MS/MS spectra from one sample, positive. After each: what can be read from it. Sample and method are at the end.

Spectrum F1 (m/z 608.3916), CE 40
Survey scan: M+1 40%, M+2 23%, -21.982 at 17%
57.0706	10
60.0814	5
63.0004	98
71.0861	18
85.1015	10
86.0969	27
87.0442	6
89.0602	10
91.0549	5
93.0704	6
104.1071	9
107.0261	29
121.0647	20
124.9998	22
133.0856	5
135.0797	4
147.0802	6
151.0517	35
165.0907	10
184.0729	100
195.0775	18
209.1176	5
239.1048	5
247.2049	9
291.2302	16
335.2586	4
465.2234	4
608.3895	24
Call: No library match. Tentative formulas, best first: C30H59NO9P+ 0.53. The first would be C30H58NO9P as [M+H]+. Under C30H59NO9P+: main product ions: 335.2586 C21H35O3+, 247.2049 C17H27O+, 239.1048 C9H20O5P+, 209.1176 C12H17O3+, 195.0775 C7H16O4P+, 184.0729 C5H15NO4P+, 165.0907 C10H13O2+, 151.0517 C5H12O3P+, 147.0802 C10H11O+, 133.0856 C6H13O3+, 124.9998 C2H6O4P+, 121.0647 C8H9O+, 104.1071 C5H14NO+, 93.0704 C7H9+, 91.0549 C7H7+, 89.0602 C4H9O2+, 87.0442 C4H7O2+, 86.0969 C5H12N+, 85.1015 C6H13+, 71.0861 C5H11+, 60.0814 C3H10N+, 57.0706 C4H9+. Observed at 81 s.

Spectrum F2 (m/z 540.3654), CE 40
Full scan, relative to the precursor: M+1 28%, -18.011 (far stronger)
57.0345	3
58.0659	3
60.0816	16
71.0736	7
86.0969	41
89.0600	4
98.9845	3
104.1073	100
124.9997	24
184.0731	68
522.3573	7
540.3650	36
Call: Likely formula C26H54NO8P ([M+H]+, ion C26H55NO8P+). (p = 0.95). Observed at 82 s.
Annotated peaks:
  540.3650 = C26H55NO8P+ precursor
  522.3573 = C26H53NO7P+ loss of H2O
  184.0731 = C5H15NO4P+
  124.9997 = C2H6O4P+
  104.1073 = C5H14NO+
  89.0600 = C4H9O2+
  86.0969 = C5H12N+
  60.0816 = C3H10N+

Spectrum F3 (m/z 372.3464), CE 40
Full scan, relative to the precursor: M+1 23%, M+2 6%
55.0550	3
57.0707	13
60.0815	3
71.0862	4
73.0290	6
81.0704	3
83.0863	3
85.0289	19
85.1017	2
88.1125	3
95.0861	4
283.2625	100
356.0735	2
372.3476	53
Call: Tentatively 2-hexadecanoyloxyethyl-(2-hydroxyethyl)-dimethylazanium, CCCCCCCCCCCCCCCC(=O)OCC[N+](C)(C)CCO or a related isomer (C22H46NO3, [M]+). (p = 0.70). Observed at 81 s.
Annotated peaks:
  372.3476 = C22H46NO3+ precursor
  283.2625 = C18H35O2+ loss of C4H11NO
  95.0861 = C7H11+
  85.0289 = C4H5O2+
  73.0290 = C3H5O2+
  71.0862 = C5H11+
  57.0707 = C4H9+
Chance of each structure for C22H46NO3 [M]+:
  2-hexadecanoyloxyethyl-(2-hydroxyethyl)-dimethylazanium, CCCCCCCCCCCCCCCC(=O)OCC[N+](C)(C)CCO, p=0.70
  not listed, p=0.30

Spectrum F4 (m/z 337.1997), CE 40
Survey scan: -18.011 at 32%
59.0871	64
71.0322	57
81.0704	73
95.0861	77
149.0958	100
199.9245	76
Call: Likely formula C19H28O5 ([M+H]+, ion C19H29O5+). This scan alone may not settle the call. (p = 0.87). Observed at 79 s.
Annotated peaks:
  149.0958 = C10H13O+
  95.0861 = C7H11+
  81.0704 = C6H9+

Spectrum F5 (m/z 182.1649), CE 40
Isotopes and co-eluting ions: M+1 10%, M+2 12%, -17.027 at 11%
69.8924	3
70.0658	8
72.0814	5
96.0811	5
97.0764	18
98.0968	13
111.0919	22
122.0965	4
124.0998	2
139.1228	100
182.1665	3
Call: Likely formula C10H19N3 ([M+H]+, ion C10H20N3+). (p = 0.81). Observed at 84 s.
Annotated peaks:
  182.1665 = C10H20N3+ precursor
  139.1228 = C8H15N2+ loss of C2H5N
  111.0919 = C6H11N2+ loss of C4H9N
  98.0968 = C6H12N+ loss of C4H8N2
  97.0764 = C5H9N2+ loss of C5H11N
  96.0811 = C6H10N+ loss of C4H10N2
  72.0814 = C4H10N+
  70.0658 = C4H8N+

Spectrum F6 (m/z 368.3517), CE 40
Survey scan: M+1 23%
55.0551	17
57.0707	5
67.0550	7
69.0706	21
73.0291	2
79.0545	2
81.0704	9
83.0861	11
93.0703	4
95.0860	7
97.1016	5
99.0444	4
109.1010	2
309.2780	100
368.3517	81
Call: A weak lead: FA 18:1 ester of choline, C23H46NO2, [M]+. (p = 0.63). Observed at 85 s.
Annotated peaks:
  368.3517 = C23H46NO2+ precursor
  309.2780 = C20H37O2+ loss of C3H9N
  99.0444 = C5H7O2+
  97.1016 = C7H13+
  95.0860 = C7H11+
  83.0861 = C6H11+
  81.0704 = C6H9+
  69.0706 = C5H9+
  67.0550 = C5H7+
  57.0707 = C4H9+
  55.0551 = C4H7+

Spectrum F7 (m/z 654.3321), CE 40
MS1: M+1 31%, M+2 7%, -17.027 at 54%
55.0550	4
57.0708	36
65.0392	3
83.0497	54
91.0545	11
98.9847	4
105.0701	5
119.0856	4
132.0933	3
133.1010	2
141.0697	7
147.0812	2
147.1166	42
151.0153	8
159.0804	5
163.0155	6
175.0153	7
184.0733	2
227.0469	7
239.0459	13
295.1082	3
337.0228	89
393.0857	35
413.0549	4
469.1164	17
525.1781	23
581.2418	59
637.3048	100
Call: Tentatively CC(C)(C)c1ccc(OP2(=O)OCC3(CO2)COP(=O)(Oc2ccc(C(C)(C)C)cc2C(C)(C)C)OC3)c(C(C)(C)C)c1 (C33H50O8P2, [M+NH4]+). (p = 0.51). Observed at 85 s.
Annotated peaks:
  637.3048 = C33H51O8P2+ loss of NH3
  581.2418 = C29H43O8P2+ loss of C4H11N
  469.1164 = C21H27O8P2+
  413.0549 = C17H19O8P2+
  393.0857 = C15H23O8P2+
  239.0459 = C4H17O7P2+
  227.0469 = C10H12O4P+
  175.0153 = C6H8O4P+
  163.0155 = C5H8O4P+
  159.0804 = C11H11O+
  151.0153 = C4H8O4P+
  147.1166 = C11H15+
  141.0697 = C11H9+
  119.0856 = C9H11+
  105.0701 = C8H9+
  91.0545 = C7H7+
  83.0497 = C5H7O+
  57.0708 = C4H9+
  55.0550 = C4H7+
Chance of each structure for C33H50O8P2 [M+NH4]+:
  CC(C)(C)c1ccc(OP2(=O)OCC3(CO2)COP(=O)(Oc2ccc(C(C)(C)C)cc2C(C)(C)C)OC3)c(C(C)(C)C)c1, p=0.51
  not listed, p=0.49

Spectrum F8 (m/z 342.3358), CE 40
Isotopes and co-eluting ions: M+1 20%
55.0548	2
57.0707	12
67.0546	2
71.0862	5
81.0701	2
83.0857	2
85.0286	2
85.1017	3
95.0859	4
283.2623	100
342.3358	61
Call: [M]+ of C21H44NO2; probably hexadecanoylcholine, CCCCCCCCCCCCCCCC(=O)OCC[N+](C)(C)C or a near isomer. (p = 0.71). Observed at 81 s.
Annotated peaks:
  342.3358 = C21H44NO2+ precursor
  283.2623 = C18H35O2+ loss of C3H9N
  71.0862 = C5H11+
  57.0707 = C4H9+
Chance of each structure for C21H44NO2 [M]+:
  hexadecanoylcholine, CCCCCCCCCCCCCCCC(=O)OCC[N+](C)(C)C, p=0.71
  not listed, p=0.29

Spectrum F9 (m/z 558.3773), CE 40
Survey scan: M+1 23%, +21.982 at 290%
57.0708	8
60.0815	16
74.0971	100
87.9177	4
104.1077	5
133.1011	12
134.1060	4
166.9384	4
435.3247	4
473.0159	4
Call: Best ion formula, uncertain: C33H52NO6+. This scan alone may not settle the call. (p = 0.69). Observed at 78 s.
Annotated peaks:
  435.3247 = C30H43O2+
  133.1011 = C10H13+
  104.1077 = C5H14NO+
  74.0971 = C4H12N+
  60.0815 = C3H10N+
  57.0708 = C4H9+

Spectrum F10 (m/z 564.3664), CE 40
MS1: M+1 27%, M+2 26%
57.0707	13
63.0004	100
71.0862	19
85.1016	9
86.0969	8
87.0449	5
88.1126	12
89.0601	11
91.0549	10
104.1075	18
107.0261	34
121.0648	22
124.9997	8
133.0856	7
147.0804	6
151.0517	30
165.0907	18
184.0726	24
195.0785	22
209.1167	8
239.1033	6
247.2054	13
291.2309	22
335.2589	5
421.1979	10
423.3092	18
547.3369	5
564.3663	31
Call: [M+NH4]+ of C29H51ClO7, probably CCCCCCCCCc1ccc(OCCOCCOCCOCCOCCOCCOCCCl)cc1. (p = 0.75). Observed at 85 s.
Annotated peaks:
  564.3663 = C29H55ClNO7+ precursor
  421.1979 = C20H34ClO7+ (piece *c1ccc(OCCOCCOCCOCCOCCOCCOCCCl)cc1)
  291.2309 = C19H31O2+ (piece *CCOCCOc1ccc(CCCCCCCCC)cc1)
  247.2054 = C17H27O+ (piece *CCOc1ccc(CCCCCCCCC)cc1)
  209.1167 = C12H17O3+
  195.0785 = C8H16ClO3+ (piece *CCOCCOCCOCCCl)
  184.0726 = C9H12O4+•
  165.0907 = C10H13O2+
  151.0517 = C6H12ClO2+ (piece *CCOCCOCCCl)
  147.0804 = C10H11O+
  124.9997 = C3H6ClO3+
  121.0648 = C8H9O+
  107.0261 = C4H8ClO+ (piece *CCOCCCl)
  91.0549 = C7H7+ benzyl/tropylium
  87.0449 = C4H7O2+
  85.1016 = C6H13+ (piece *CCCCCC)
  71.0862 = C5H11+ (piece *CCCCC)
  63.0004 = C2H4Cl+
  57.0707 = C4H9+ (piece *CCCC)
Chance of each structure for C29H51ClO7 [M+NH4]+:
  CCCCCCCCCc1ccc(OCCOCCOCCOCCOCCOCCOCCCl)cc1, p=0.75
  not listed, p=0.25

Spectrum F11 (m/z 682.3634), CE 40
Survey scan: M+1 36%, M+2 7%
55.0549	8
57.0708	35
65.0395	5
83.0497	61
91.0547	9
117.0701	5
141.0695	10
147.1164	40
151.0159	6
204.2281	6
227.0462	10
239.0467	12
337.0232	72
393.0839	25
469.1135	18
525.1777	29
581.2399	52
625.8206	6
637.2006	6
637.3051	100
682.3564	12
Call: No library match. No formula scored well. Low-mass fragments fit 141.0695 C11H9+, 91.0547 C7H7+, 83.0497 C5H7O+, 65.0395 C5H5+, 57.0708 C4H9+, 55.0549 C4H7+. Observed at 85 s.

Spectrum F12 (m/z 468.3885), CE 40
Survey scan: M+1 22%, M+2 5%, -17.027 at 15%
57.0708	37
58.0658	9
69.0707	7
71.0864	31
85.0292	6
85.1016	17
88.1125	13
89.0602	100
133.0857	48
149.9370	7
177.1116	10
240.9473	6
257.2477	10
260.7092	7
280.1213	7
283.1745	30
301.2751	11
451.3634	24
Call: Tentatively Hexaethylene glycol monododecyl ether, CCCCCCCCCCCCOCCOCCOCCOCCOCCOCCO or a related isomer (C24H50O7, [M+NH4]+). Likely class: Organooxygen compounds. (p = 0.55). Observed at 81 s.
Annotated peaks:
  451.3634 = C24H51O7+ loss of NH3
  283.1745 = C12H27O7+
  257.2477 = C16H33O2+
  85.1016 = C6H13+
  85.0292 = C4H5O2+
  71.0864 = C5H11+
  69.0707 = C5H9+
  57.0708 = C4H9+
Chance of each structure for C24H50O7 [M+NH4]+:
  Hexaethylene glycol monododecyl ether, CCCCCCCCCCCCOCCOCCOCCOCCOCCOCCO, p=0.55
  not listed, p=0.45

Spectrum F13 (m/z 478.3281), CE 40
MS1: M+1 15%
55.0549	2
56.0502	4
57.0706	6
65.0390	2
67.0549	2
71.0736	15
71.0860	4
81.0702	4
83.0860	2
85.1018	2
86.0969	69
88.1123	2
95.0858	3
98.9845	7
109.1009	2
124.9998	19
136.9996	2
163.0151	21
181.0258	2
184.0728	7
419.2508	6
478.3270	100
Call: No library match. Tentative formulas, best first: C24H49NO6P+ 0.60. The first would be C24H48NO6P as [M+H]+. Under C24H49NO6P+: assigned ions: 184.0728 C5H15NO4P+, 163.0151 C5H8O4P+, 124.9998 C2H6O4P+, 98.9845 H4O4P+, 95.0858 C7H11+, 86.0969 C5H12N+, 81.0702 C6H9+, 71.0860 C5H11+, 57.0706 C4H9+, 56.0502 C3H6N+. Observed at 78 s.

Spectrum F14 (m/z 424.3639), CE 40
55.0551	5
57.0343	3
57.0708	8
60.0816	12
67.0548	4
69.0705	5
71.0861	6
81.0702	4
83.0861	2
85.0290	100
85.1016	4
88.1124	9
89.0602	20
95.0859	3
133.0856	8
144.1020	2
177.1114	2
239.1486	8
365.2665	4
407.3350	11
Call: [M+NH4]+ of C22H46O6; probably Laureth-5, CCCCCCCCCCCCOCCOCCOCCOCCOCCO or a near isomer. Likely class: Organooxygen compounds. This scan alone may not settle the call. (p = 0.70) The spectrum may be mixed. Observed at 83 s.
Annotated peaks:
  239.1486 = C10H23O6+
  85.0290 = C4H5O2+
  71.0861 = C5H11+
  69.0705 = C5H9+
  67.0548 = C5H7+
  57.0708 = C4H9+
  55.0551 = C4H7+
Chance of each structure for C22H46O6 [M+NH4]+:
  Laureth-5, CCCCCCCCCCCCOCCOCCOCCOCCOCCO, p=0.70
  not listed, p=0.30

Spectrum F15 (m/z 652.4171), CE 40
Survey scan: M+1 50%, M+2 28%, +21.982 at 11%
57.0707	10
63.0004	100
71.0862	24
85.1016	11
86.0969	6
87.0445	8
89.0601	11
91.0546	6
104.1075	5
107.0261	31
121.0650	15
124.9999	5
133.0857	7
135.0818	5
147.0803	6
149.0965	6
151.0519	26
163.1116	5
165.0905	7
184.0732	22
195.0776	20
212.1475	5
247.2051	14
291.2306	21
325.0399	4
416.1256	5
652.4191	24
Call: Best ion formula, uncertain: C33H63ClNO9+. (p = 0.80). Observed at 80 s.
Annotated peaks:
  652.4191 = C33H63ClNO9+ precursor
  247.2051 = C17H27O+
  195.0776 = C8H16ClO3+
  184.0732 = C6H15ClNO3+
  165.0905 = C10H13O2+
  163.1116 = C11H15O+
  151.0519 = C6H12ClO2+
  149.0965 = C10H13O+
  147.0803 = C10H11O+
  135.0818 = C9H11O+
  124.9999 = C3H6ClO3+
  121.0650 = C8H9O+
  107.0261 = C4H8ClO+
  91.0546 = C7H7+
  87.0445 = C4H7O2+
  85.1016 = C6H13+
  71.0862 = C5H11+
  63.0004 = C2H4Cl+
  57.0707 = C4H9+

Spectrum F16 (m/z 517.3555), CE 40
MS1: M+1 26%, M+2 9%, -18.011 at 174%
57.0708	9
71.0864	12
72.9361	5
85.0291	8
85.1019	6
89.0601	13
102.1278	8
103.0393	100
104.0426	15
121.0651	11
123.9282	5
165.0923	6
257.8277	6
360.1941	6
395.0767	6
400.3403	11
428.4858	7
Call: Likely formula C27H46O8 ([M+NH4]+, ion C27H50NO8+). What was isolated is the M+1 isotope of that ion. (p = 0.88). Observed at 79 s.

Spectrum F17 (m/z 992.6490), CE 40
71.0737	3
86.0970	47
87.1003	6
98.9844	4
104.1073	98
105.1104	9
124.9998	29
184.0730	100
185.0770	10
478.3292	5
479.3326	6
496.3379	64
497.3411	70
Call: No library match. No formula scored well. Low-mass fragments fit 104.1073 C5H14NO+, 86.0970 C5H12N+. Commonly read as 104.1073 (choline), though other structures fit. The spectrum may be mixed. Observed at 78 s.

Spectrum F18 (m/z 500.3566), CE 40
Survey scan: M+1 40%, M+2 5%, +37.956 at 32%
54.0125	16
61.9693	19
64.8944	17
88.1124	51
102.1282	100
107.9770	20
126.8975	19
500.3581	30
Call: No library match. No formula scored well. Low-mass fragments fit 102.1282 C6H16N+, 88.1124 C5H14N+. Observed at 82 s.

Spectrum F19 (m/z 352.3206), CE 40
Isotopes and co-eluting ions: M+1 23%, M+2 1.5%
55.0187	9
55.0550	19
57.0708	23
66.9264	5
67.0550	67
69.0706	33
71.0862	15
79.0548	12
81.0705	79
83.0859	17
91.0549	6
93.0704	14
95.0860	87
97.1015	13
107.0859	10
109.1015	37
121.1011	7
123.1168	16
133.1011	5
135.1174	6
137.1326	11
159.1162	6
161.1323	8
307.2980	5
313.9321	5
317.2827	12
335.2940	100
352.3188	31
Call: A weak lead: FA 22:3, C22H38O2, [M+NH4]+. (p = 0.50). Observed at 84 s.
Annotated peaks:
  352.3188 = C22H42NO2+ precursor
  335.2940 = C22H39O2+ loss of NH3
  161.1323 = C12H17+
  137.1326 = C10H17+
  135.1174 = C10H15+
  133.1011 = C10H13+
  123.1168 = C9H15+
  121.1011 = C9H13+
  109.1015 = C8H13+
  107.0859 = C8H11+
  97.1015 = C7H13+
  95.0860 = C7H11+
  93.0704 = C7H9+
  91.0549 = C7H7+
  83.0859 = C6H11+
  81.0705 = C6H9+
  79.0548 = C6H7+
  71.0862 = C5H11+
  69.0706 = C5H9+
  67.0550 = C5H7+
  57.0708 = C4H9+
  55.0550 = C4H7+
  55.0187 = C3H3O+

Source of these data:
Source: Mus musculus
MS platform: Thermo Q Exactive Plus Orbitrap
Run details: time: 2 weeks post-surgery; treatment: sham surgery (control); genotype: Fgf21 floxed control (wild type); method: positive ion mode, reversed phase C18; material: heart; surgery: Sham
Project: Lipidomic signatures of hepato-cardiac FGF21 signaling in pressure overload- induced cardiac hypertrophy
